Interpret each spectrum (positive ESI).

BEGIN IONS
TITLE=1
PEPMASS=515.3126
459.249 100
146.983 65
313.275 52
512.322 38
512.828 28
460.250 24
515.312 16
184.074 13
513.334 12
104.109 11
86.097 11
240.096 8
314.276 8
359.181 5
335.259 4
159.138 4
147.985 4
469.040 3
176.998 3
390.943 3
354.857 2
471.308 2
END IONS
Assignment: Low-mass fragments fit 104.109 C5H14NO+, 86.097 C5H12N+. Formula: undetermined. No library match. Observed at 6.4 min.

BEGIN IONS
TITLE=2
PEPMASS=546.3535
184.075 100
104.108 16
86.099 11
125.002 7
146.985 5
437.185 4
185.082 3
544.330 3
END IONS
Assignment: Likely the lipid LPC 20:3 (C28H52NO7P, [M+H]+). Estimated probability 0.72. Observed at 6.4 min.
Fragment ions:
m/z 146.985 C4H4O4P+
m/z 125.002 C2H6O4P+
m/z 104.108 C5H14NO+

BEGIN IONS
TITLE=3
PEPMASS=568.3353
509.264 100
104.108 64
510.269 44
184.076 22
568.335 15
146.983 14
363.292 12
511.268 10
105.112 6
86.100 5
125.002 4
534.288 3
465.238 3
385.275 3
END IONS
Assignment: Likely formula C28H52NO7P ([M+Na]+, ion C28H52NNaO7P+). Class: Glycerophospholipids. Estimated probability 0.77. Observed at 6.5 min.
Fragment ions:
m/z 509.264 C25H43NaO7P+ (C3H9N lost)
m/z 146.983 C2H5NaO4P+
m/z 104.108 C5H14NO+

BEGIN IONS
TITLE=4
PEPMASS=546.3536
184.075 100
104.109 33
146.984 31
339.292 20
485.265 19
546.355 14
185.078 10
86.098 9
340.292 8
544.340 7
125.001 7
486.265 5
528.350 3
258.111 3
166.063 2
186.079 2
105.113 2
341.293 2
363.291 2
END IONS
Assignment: Likely the lipid LPC 20:3 (C28H52NO7P, [M+H]+). Estimated probability 0.71. Observed at 6.5 min.
Fragment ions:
m/z 546.355 C28H53NO7P+ (precursor)
m/z 339.292 C21H39O3+
m/z 125.001 C2H6O4P+
m/z 104.109 C5H14NO+
m/z 86.098 C5H12N+

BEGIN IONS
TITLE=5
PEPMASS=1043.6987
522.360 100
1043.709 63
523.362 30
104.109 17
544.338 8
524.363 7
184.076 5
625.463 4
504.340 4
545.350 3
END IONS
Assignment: Ion formula C52H105N2O14P2+; adduct and structure open. Much of the strong signal is not assigned to this ion. Observed at 6.6 min.

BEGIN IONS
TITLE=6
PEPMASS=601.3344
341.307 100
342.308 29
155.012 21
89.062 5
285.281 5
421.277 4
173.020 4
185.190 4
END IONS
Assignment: Likely the lipid LPI 18:0 (C27H53O12P, [M+H]+). Estimated probability 0.77. Observed at 6.9 min.
Fragment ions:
m/z 421.277 C21H42O6P+ (C6H12O6 lost)
m/z 341.307 C21H41O3+
m/z 285.281 C18H37O2+
m/z 155.012 C3H8O5P+
m/z 89.062 C4H9O2+

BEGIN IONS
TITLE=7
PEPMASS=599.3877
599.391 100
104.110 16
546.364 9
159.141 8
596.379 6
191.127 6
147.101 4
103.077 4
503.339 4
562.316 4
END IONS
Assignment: Low-mass fragments fit 159.141 C9H19O2+, 103.077 C5H11O2+. Formula: undetermined. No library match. Observed at 7.1 min.

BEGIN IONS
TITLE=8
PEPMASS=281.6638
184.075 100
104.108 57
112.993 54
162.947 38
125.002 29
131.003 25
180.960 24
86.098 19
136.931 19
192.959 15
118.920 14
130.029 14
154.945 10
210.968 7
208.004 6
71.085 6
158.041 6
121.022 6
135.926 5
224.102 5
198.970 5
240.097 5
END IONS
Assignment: Low-mass fragments fit 71.085 C5H11+. Formula: undetermined. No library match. Observed at 7.1 min.

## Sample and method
Organism: Homo sapiens
Acquired on: maXis
Clinical group: inflammatory bowel disease
Material: blood serum
Dataset: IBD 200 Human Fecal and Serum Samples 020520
Keywords: human, fecal, IBD
MassIVE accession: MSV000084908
